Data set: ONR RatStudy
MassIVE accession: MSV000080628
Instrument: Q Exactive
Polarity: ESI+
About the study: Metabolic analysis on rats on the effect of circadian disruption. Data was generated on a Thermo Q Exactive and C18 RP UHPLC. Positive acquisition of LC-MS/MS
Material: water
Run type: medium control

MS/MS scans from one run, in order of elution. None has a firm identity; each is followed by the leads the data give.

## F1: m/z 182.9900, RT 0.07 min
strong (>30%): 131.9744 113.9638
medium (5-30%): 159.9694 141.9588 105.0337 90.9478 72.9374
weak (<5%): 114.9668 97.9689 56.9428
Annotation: Reads as inorganic or metal-containing ion.

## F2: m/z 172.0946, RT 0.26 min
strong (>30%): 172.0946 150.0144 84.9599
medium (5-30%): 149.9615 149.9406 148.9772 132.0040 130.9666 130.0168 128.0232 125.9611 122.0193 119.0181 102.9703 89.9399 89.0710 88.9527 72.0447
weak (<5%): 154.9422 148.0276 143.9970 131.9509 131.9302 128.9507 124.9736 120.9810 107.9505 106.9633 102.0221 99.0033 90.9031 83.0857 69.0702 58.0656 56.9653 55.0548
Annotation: By mass alone: 58.0656 C3H8N+. No formula scored well. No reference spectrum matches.

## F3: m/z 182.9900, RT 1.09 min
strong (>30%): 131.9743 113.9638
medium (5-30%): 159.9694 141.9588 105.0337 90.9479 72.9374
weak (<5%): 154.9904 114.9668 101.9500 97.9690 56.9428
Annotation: Reads as inorganic or metal-containing ion.
